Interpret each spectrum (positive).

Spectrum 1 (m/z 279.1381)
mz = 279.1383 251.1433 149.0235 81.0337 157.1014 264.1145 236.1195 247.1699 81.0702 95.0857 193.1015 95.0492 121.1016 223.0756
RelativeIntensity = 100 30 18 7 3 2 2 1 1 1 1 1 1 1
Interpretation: Ion formula probably C19H19O2+. Confidence 0.75. RT 10.6 min.
Peak formulas, by exact mass: 81.0337: C5H5O+; 157.1014: C12H13+; 251.1433: C18H19O+ loss of CO; 279.1383: precursor

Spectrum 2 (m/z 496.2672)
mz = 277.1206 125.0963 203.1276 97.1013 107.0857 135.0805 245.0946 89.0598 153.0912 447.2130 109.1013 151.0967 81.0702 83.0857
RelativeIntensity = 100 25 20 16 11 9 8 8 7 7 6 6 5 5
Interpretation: Likely formula C23H39ClO8 ([M+NH4]+, ion C23H43ClNO8+). Confidence 0.76. RT 10.6 min.
Peak formulas, by exact mass: 81.0702: C6H9+; 83.0857: C6H11+; 89.0598: C4H9O2+; 97.1013: C7H13+; 107.0857: C8H11+; 109.1013: C8H13+; 125.0963: C8H13O+; 135.0805: C9H11O+; 151.0967: C6H15O4+; 153.0912: C9H13O2+; 203.1276: C10H19O4+; 245.0946: C12H18ClO3+; 277.1206: C13H22ClO4+

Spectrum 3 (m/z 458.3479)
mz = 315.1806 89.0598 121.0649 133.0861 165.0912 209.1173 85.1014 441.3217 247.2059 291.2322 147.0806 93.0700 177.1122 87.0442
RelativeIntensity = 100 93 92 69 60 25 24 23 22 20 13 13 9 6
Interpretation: [M+NH4]+ of C25H44O6; a weak lead is CCCCCCCCCc1ccc(OCCOCCOCCOCCOCCO)cc1 or something close to it. Likely class: Benzene and substituted derivatives. Confidence 0.51. RT 10.6 min.
Chance of each structure for C25H44O6 [M+NH4]+: CCCCCCC(C)(C)c1ccc(OCCOCCOCCOCCOCCO)cc1: 0.28; CCCCCCCCCc1ccc(OCCOCCOCCOCCOCCO)cc1: 0.14; something else: 0.58
Peak formulas, by exact mass: 85.1014: C6H13+; 87.0442: C4H7O2+; 93.0700: C7H9+; 121.0649: C8H9O+; 147.0806: C10H11O+; 165.0912: C10H13O2+; 209.1173: C12H17O3+; 247.2059: C17H27O+; 315.1806: C16H27O6+; 441.3217: C25H45O6+ loss of NH3

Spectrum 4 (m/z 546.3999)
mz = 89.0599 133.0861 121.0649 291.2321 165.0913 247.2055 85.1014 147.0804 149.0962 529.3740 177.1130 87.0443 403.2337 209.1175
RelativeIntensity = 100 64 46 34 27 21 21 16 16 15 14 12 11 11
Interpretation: [M+NH4]+ of C29H52O8; a weak lead is CCCCCCCCCc1ccc(OCCOCCOCCOCCOCCOCCOCCO)cc1 or something close to it. Confidence 0.52. RT 10.6 min.
Chance of each structure for C29H52O8 [M+NH4]+: CCCCCCCCCc1ccc(OCCOCCOCCOCCOCCOCCOCCO)cc1: 0.22; CCCCCCC(C)(C)c1ccc(OCCOCCOCCOCCOCCOCCOCCO)cc1: 0.18; something else: 0.60
Peak formulas, by exact mass: 85.1014: C6H13+; 87.0443: C4H7O2+; 121.0649: C8H9O+; 147.0804: C10H11O+; 149.0962: C10H13O+; 165.0913: C10H13O2+; 209.1175: C12H17O3+; 247.2055: C17H27O+; 291.2321: C19H31O2+; 403.2337: C20H35O8+; 529.3740: C29H53O8+ loss of NH3

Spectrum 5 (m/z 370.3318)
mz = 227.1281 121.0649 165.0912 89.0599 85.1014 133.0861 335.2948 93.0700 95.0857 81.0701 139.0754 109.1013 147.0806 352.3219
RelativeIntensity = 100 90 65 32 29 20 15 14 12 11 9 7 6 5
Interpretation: Ion formula probably C22H44NO3+. Confidence 0.69. RT 10.6 min.
Peak formulas, by exact mass: 81.0701: C6H9+; 85.1014: C6H13+; 93.0700: C7H9+; 95.0857: C7H11+; 109.1013: C8H13+; 121.0649: C8H9O+; 139.0754: C8H11O2+; 147.0806: C10H11O+; 165.0912: C10H13O2+; 335.2948: C22H39O2+ loss of H2O + NH3; 352.3219: C22H42NO2+ loss of H2O

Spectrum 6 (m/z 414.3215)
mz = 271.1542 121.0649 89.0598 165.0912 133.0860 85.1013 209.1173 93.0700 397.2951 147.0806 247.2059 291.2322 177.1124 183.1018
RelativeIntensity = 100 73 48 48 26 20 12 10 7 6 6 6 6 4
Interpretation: Likely formula C23H40O5 ([M+NH4]+, ion C23H44NO5+). Confidence 1.00. RT 10.6 min.
Chance of each structure for C23H40O5 [M+NH4]+: CCCCCCC(C)(C)c1ccc(OCCOCCOCCOCCO)cc1: 0.30; something else: 0.70
Peak formulas, by exact mass: 85.1013: C6H13+; 93.0700: C7H9+; 121.0649: C8H9O+; 147.0806: C10H11O+; 165.0912: C10H13O2+; 183.1018: C10H15O3+; 209.1173: C12H17O3+; 271.1542: C14H23O5+; 397.2951: C23H41O5+ loss of NH3

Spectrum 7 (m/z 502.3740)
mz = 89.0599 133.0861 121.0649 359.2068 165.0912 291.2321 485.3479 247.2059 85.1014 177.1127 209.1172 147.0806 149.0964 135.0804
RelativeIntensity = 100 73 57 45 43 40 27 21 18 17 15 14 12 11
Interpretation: [M+NH4]+ of C27H48O7; a weak lead is CCCCCCCCCc1ccc(OCCOCCOCCOCCOCCOCCO)cc1 or something close to it. Confidence 0.51. RT 10.6 min.
Chance of each structure for C27H48O7 [M+NH4]+: CCCCCCC(C)(C)c1ccc(OCCOCCOCCOCCOCCOCCO)cc1: 0.21; CCCCCCCCCc1ccc(OCCOCCOCCOCCOCCOCCO)cc1: 0.14; something else: 0.65
Peak formulas, by exact mass: 85.1014: C6H13+; 121.0649: C8H9O+; 135.0804: C9H11O+; 147.0806: C10H11O+; 149.0964: C10H13O+; 165.0912: C10H13O2+; 209.1172: C12H17O3+; 247.2059: C17H27O+; 359.2068: C18H31O7+; 485.3479: C27H49O7+ loss of NH3

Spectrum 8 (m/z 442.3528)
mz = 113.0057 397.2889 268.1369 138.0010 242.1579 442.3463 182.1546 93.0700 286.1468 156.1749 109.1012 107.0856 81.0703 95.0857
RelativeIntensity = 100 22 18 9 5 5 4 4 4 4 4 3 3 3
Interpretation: Ion formula probably C25H48NO5+. A better scan would help confirm this. Some main peaks are unassigned, so the spectrum may be mixed. RT 10.6 min.

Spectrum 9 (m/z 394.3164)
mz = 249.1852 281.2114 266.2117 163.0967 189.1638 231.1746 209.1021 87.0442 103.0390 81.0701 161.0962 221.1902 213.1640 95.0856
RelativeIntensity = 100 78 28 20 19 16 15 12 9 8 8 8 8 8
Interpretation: The ion is C20H44NO6+. A better scan would help confirm this. Some main peaks are unassigned, so the spectrum may be mixed. RT 10.6 min.

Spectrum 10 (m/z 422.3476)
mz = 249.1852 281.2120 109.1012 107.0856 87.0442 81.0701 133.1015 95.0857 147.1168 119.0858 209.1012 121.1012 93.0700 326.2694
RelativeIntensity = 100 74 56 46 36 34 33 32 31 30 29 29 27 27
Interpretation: Small ions: 147.1168 C11H15+, 133.1015 C10H13+, 121.1012 C9H13+, 119.0858 C9H11+, 109.1012 C8H13+, 107.0856 C8H11+, 95.0857 C7H11+, 93.0700 C7H9+, 87.0442 C4H7O2+, 81.0701 C6H9+. Ranked ion formulas (unconfirmed): C22H48NO6+, score 0.36. RT 10.6 min.

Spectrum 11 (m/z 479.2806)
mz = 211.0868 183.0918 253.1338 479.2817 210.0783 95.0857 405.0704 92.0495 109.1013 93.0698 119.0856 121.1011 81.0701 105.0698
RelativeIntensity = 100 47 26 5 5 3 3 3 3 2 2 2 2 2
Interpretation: Ranked ion formulas (unconfirmed): C31H35N4O+, score 0.25. RT 10.7 min.

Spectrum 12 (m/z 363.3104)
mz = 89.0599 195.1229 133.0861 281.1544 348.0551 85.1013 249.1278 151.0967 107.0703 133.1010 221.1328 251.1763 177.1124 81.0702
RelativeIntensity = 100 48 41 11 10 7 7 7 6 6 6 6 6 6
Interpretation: [M+H]+ of C20H42O5; a weak lead is 3,6,9,12-Tetraoxatetracosan-1-ol, CCCCCCCCCCCCOCCOCCOCCOCCO or something close to it. Likely class: Organooxygen compounds. Confidence 0.56. RT 10.7 min.
Chance of each structure for C20H42O5 [M+H]+: 3,6,9,12-Tetraoxatetracosan-1-ol, CCCCCCCCCCCCOCCOCCOCCOCCO: 0.29; 2-[2-[2-[2-(3-methylundecoxy)ethoxy]ethoxy]ethoxy]ethanol, CCCCCCCCC(C)CCOCCOCCOCCOCCO: 0.03; something else: 0.68
Peak formulas, by exact mass: 81.0702: C6H9+; 85.1013: C6H13+; 107.0703: C4H11O3+; 133.1010: C10H13+; 151.0967: C6H15O4+; 195.1229: C8H19O5+

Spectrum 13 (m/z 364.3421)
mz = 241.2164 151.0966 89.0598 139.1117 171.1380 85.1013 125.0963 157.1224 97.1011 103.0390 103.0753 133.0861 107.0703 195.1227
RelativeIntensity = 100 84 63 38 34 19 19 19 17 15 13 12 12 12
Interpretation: Likely formula C20H42O4 ([M+NH4]+, ion C20H46NO4+). A better scan would help confirm this. Confidence 0.70. RT 10.7 min.
Peak formulas, by exact mass: 85.1013: C6H13+; 97.1011: C7H13+; 103.0390: C4H7O3+; 103.0753: C5H11O2+; 107.0703: C4H11O3+; 125.0963: C8H13O+; 139.1117: C9H15O+; 151.0966: C6H15O4+; 157.1224: C9H17O2+; 171.1380: C10H19O2+

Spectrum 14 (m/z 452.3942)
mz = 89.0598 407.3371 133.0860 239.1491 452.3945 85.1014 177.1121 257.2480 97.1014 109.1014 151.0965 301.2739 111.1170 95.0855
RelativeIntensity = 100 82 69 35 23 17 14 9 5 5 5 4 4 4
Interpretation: [M+NH4]+ of C24H50O6; a weak lead is CCCCCCCCCCCCCCOCCOCCOCCOCCOCCO or something close to it. Likely class: Organooxygen compounds. Confidence 0.69. RT 10.8 min.
Chance of each structure for C24H50O6 [M+NH4]+: CCCCCCCCCCCCCCOCCOCCOCCOCCOCCO: 0.69; something else: 0.31
Peak formulas, by exact mass: 85.1014: C6H13+; 97.1014: C7H13+; 109.1014: C8H13+; 111.1170: C8H15+; 151.0965: C6H15O4+; 239.1491: C10H23O6+; 407.3371: C22H47O6+ loss of C2H7N; 452.3945: precursor

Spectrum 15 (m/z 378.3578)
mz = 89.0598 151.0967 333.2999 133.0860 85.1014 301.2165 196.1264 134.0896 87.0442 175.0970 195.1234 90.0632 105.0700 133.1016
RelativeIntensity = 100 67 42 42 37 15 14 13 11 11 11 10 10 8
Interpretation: Likely formula C21H44O4 ([M+NH4]+, ion C21H48NO4+). Confidence 0.81. RT 10.8 min.
Chance of each structure for C21H44O4 [M+NH4]+: 2-[2-(2-pentadecoxyethoxy)ethoxy]ethanol, CCCCCCCCCCCCCCCOCCOCCOCCO: 0.46; something else: 0.54
Peak formulas, by exact mass: 85.1014: C6H13+; 87.0442: C4H7O2+; 105.0700: C8H9+; 133.1016: C10H13+; 151.0967: C6H15O4+; 333.2999: C19H41O4+ loss of C2H7N

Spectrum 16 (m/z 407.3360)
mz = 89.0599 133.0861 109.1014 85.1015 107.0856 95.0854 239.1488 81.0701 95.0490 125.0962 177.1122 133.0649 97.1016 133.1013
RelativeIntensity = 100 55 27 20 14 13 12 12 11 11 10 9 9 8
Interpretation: [M+H]+ of C22H46O6; a weak lead is Laureth-5, CCCCCCCCCCCCOCCOCCOCCOCCOCCO or something close to it. Likely class: Organooxygen compounds. Confidence 0.55. RT 10.8 min.
Chance of each structure for C22H46O6 [M+H]+: Laureth-5, CCCCCCCCCCCCOCCOCCOCCOCCOCCO: 0.29; something else: 0.71
Peak formulas, by exact mass: 81.0701: C6H9+; 85.1015: C6H13+; 95.0490: C6H7O+; 95.0854: C7H11+; 97.1016: C7H13+; 107.0856: C8H11+; 109.1014: C8H13+; 125.0962: C8H13O+; 133.0649: C9H9O+; 133.1013: C10H13+; 239.1488: C10H23O6+

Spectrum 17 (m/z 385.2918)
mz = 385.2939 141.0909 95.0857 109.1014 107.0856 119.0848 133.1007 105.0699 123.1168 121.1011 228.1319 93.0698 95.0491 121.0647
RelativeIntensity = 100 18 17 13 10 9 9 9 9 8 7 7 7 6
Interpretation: [M+Na]+ of C20H42O5; a weak lead is 3,6,9,12-Tetraoxatetracosan-1-ol, CCCCCCCCCCCCOCCOCCOCCOCCO or something close to it. Likely class: Organooxygen compounds. This ion alone may not settle the call. Confidence 0.69. RT 10.8 min.
Peak formulas, by exact mass: 93.0698: C7H9+; 95.0491: C6H7O+; 95.0857: C7H11+; 105.0699: C8H9+; 107.0856: C8H11+; 109.1014: C8H13+; 119.0848: C9H11+; 121.0647: C8H9O+; 121.1011: C9H13+; 123.1168: C9H15+; 133.1007: C10H13+; 141.0909: C8H13O2+; 385.2939: precursor

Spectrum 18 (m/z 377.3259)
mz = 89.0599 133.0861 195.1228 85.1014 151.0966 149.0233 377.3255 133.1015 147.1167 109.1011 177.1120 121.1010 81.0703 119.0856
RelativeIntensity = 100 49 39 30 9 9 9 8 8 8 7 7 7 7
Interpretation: [M+H]+ of C21H44O5; a weak lead is 2-[2-[2-(2-tridecoxyethoxy)ethoxy]ethoxy]ethanol, CCCCCCCCCCCCCOCCOCCOCCOCCO or something close to it. Likely class: Organooxygen compounds. Confidence 0.59. RT 10.8 min.
Chance of each structure for C21H44O5 [M+H]+: 2-[2-[2-(2-tridecoxyethoxy)ethoxy]ethoxy]ethanol, CCCCCCCCCCCCCOCCOCCOCCOCCO: 0.59; something else: 0.41
Peak formulas, by exact mass: 81.0703: C6H9+; 85.1014: C6H13+; 109.1011: C8H13+; 119.0856: C9H11+; 121.1010: C9H13+; 133.1015: C10H13+; 147.1167: C11H15+; 151.0966: C6H15O4+; 195.1228: C8H19O5+; 377.3255: precursor

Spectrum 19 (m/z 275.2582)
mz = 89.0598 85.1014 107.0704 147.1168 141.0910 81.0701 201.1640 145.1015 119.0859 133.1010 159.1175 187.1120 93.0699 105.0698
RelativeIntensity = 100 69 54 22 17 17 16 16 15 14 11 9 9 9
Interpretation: [M+H]+ of C16H34O3; a weak lead is 2-(2-dodecoxyethoxy)ethanol, CCCCCCCCCCCCOCCOCCO or something close to it. Confidence 0.60. RT 10.8 min.
Chance of each structure for C16H34O3 [M+H]+: 2-(2-dodecoxyethoxy)ethanol, CCCCCCCCCCCCOCCOCCO: 0.60; something else: 0.40
Peak formulas, by exact mass: 81.0701: C6H9+; 85.1014: C6H13+; 93.0699: C7H9+; 107.0704: C4H11O3+

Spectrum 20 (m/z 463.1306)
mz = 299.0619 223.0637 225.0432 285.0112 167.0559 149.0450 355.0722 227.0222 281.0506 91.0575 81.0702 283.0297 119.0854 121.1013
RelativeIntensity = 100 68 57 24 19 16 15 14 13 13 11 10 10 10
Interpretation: Small ions: 149.0450 C5H9O5+, 121.1013 C9H13+, 119.0854 C9H11+, 81.0702 C6H9+. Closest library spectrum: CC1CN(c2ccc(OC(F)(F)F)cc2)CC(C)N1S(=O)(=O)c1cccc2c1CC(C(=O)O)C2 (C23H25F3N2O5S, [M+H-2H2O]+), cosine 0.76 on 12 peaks; too weak to name it. RT 10.8 min.

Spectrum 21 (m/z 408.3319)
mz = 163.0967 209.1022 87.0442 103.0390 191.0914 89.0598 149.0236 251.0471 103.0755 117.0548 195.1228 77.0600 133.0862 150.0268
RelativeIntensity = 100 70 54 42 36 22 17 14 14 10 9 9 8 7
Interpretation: Likely formula C21H42O6 ([M+NH4]+, ion C21H46NO6+). A better scan would help confirm this. Confidence 0.72. RT 10.8 min.
Chance of each structure for C21H42O6 [M+NH4]+: tridecyl 2-[2-[2-(2-hydroxyethoxy)ethoxy]ethoxy]acetate, CCCCCCCCCCCCCOC(=O)COCCOCCOCCO: 0.07; 2-[2-[2-(2-tridecoxyethoxy)ethoxy]ethoxy]acetic acid, CCCCCCCCCCCCCOCCOCCOCCOCC(=O)O: 0.07; something else: 0.86
Peak formulas, by exact mass: 77.0600: C3H9O2+; 87.0442: C4H7O2+; 103.0390: C4H7O3+; 103.0755: C5H11O2+; 117.0548: C5H9O3+; 163.0967: C7H15O4+; 191.0914: C8H15O5+; 195.1228: C8H19O5+; 209.1022: C8H17O6+

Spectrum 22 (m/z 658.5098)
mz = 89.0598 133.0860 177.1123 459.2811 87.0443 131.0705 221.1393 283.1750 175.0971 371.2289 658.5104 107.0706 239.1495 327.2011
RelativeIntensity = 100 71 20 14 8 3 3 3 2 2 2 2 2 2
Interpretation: Likely formula C33H68O11 ([M+NH4]+, ion C33H72NO11+). Confidence 0.78. RT 10.8 min.
Chance of each structure for C33H68O11 [M+NH4]+: C13-Alcohol-10-ethoxylate, CCCCCCCCCCCCCOCCOCCOCCOCCOCCOCCOCCOCCOCCOCCO: 0.23; CCCCCCCCCCCC(C)OCCOCCOCCOCCOCCOCCOCCOCCOCCOCCO: 0.20; CC(C)CCCCCCCCCCOCCOCCOCCOCCOCCOCCOCCOCCOCCOCCO: 0.05; something else: 0.52
Peak formulas, by exact mass: 87.0443: C4H7O2+; 89.0598: C4H9O2+; 133.0860: C6H13O3+; 177.1123: C8H17O4+; 459.2811: C20H43O11+; 658.5104: precursor

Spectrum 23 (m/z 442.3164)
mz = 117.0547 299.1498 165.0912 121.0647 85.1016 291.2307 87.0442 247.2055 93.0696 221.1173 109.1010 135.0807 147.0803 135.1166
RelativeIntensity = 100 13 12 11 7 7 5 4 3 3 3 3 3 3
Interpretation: [M+NH4]+ of C24H40O6; a weak lead is CCCCCCCCCc1ccc(OCCOCCOCCOCC(=O)OC)cc1 or something close to it. Confidence 0.52. RT 10.9 min.
Chance of each structure for C24H40O6 [M+NH4]+: CCCCCCCCCc1ccc(OCCOCCOCCOCC(=O)OC)cc1: 0.43; CCCCCCC(C)(C)c1ccc(OCCOCCOCCOCC(=O)OC)cc1 (in silico): 0.04; something else: 0.53
Peak formulas, by exact mass: 85.1016: C6H13+; 87.0442: C4H7O2+; 117.0547: C5H9O3+; 121.0647: C8H9O+; 165.0912: C10H13O2+; 299.1498: C15H23O6+

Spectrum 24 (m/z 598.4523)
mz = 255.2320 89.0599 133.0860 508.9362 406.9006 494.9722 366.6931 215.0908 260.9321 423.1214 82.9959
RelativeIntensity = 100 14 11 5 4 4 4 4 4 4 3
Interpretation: Likely CCCCCCCCCCCCCC(=O)OCCOCCOCCOCCOCCOCCOCCOCCO or a close isomer (C30H60O10, [M+NH4]+). Likely class: Fatty Acyls. Confidence 0.71. RT 10.9 min.
Chance of each structure for C30H60O10 [M+NH4]+: CCCCCCCCCCCCCC(=O)OCCOCCOCCOCCOCCOCCOCCOCCO: 0.71; something else: 0.29
Peak formulas, by exact mass: 89.0599: C4H9O2+; 133.0860: C6H13O3+; 255.2320: C16H31O2+

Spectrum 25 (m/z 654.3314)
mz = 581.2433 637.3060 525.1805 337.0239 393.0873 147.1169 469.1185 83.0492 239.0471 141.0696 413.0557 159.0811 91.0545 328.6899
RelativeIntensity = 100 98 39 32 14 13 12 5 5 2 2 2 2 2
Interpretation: Tentatively CC(C)(C)c1ccc(OP2(=O)OCC3(CO2)COP(=O)(Oc2ccc(C(C)(C)C)cc2C(C)(C)C)OC3)c(C(C)(C)C)c1 (C33H50O8P2, [M+NH4]+). Likely class: Organic phosphoric acids and derivatives. Confidence 0.66. RT 10.9 min.
Chance of each structure for C33H50O8P2 [M+NH4]+: CC(C)(C)c1ccc(OP2(=O)OCC3(CO2)COP(=O)(Oc2ccc(C(C)(C)C)cc2C(C)(C)C)OC3)c(C(C)(C)C)c1: 0.66; something else: 0.34
Peak formulas, by exact mass: 83.0492: C5H7O+; 147.1169: C11H15+; 239.0471: C11H12O4P+; 337.0239: C11H15O8P2+; 393.0873: C15H23O8P2+; 469.1185: C21H27O8P2+; 525.1805: C25H35O8P2+; 581.2433: C29H43O8P2+ loss of C4H11N; 637.3060: C33H51O8P2+ loss of NH3

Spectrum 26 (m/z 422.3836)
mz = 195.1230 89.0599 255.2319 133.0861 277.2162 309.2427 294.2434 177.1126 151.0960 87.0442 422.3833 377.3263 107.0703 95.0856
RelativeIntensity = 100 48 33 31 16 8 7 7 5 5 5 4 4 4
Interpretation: [M+NH4]+ of C23H48O5; a weak lead is 2-[2-[2-(2-pentadecoxyethoxy)ethoxy]ethoxy]ethanol, CCCCCCCCCCCCCCCOCCOCCOCCOCCO or something close to it. Confidence 0.52. RT 10.9 min.
Chance of each structure for C23H48O5 [M+NH4]+: 2-[2-[2-(2-pentadecoxyethoxy)ethoxy]ethoxy]ethanol, CCCCCCCCCCCCCCCOCCOCCOCCOCCO: 0.52; CC(C)CCCC(C)CCCC(C)CCOCCOCCOCCOCCO: 0.05; something else: 0.43
Peak formulas, by exact mass: 87.0442: C4H7O2+; 107.0703: C4H11O3+; 151.0960: C6H15O4+; 195.1230: C8H19O5+; 377.3263: C21H45O5+ loss of C2H7N; 422.3833: precursor

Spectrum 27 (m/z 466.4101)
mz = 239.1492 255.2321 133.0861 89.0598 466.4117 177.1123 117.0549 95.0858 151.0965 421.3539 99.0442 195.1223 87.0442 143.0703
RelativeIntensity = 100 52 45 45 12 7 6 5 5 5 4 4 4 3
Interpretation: Likely formula C25H52O6 ([M+NH4]+, ion C25H56NO6+). Confidence 0.86. RT 10.9 min.
Chance of each structure for C25H52O6 [M+NH4]+: CCCCCCCCCCCCCCCOCCOCCOCCOCCOCCO: 0.22; CCCCCCCCCCCCCC(C)OCCOCCOCCOCCOCCO (in silico): 0.04; something else: 0.74
Peak formulas, by exact mass: 95.0858: C7H11+; 99.0442: C5H7O2+; 117.0549: C5H9O3+; 151.0965: C6H15O4+; 195.1223: C8H19O5+; 239.1492: C10H23O6+; 255.2321: C16H31O2+; 421.3539: C23H49O6+ loss of C2H7N; 466.4117: precursor

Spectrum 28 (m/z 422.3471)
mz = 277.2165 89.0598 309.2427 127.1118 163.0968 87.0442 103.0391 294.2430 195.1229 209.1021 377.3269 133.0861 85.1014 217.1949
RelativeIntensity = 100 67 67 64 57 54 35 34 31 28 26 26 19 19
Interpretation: Ion formula probably C22H48NO6+. A better scan would help confirm this. Confidence 0.78. RT 11.0 min.
Chance of each structure for C22H44O6 [M+NH4]+: 2-[2-[2-(2-dodecoxyethoxy)ethoxy]ethoxy]ethyl acetate, CCCCCCCCCCCCOCCOCCOCCOCCOC(C)=O: 0.17; methyl 3-[2-[2-(2-dodecoxyethoxy)ethoxy]ethoxy]propanoate, CCCCCCCCCCCCOCCOCCOCCOCCC(=O)OC: 0.10; something else: 0.73
Peak formulas, by exact mass: 85.1014: C6H13+; 87.0442: C4H7O2+; 103.0391: C4H7O3+; 127.1118: C8H15O+; 163.0968: C7H15O4+; 195.1229: C8H19O5+; 209.1021: C8H17O6+; 217.1949: C16H25+; 309.2427: C19H33O3+; 377.3269: C21H45O5+ loss of CH3NO

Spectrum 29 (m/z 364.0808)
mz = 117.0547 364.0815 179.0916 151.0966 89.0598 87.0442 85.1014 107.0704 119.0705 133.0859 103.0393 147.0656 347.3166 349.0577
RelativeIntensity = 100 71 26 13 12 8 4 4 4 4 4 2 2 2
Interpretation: Small ions: 151.0966 C6H15O4+, 117.0547 C5H9O3+, 89.0598 C4H9O2+, 87.0442 C4H7O2+. RT 11.0 min.

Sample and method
Source given for the study: Ocean Environmental Samples
MS platform: Q Exactive
Study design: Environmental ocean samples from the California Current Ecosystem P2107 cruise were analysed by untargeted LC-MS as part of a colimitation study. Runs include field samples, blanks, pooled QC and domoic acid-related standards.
Sample: method: Q Exactive
Dataset: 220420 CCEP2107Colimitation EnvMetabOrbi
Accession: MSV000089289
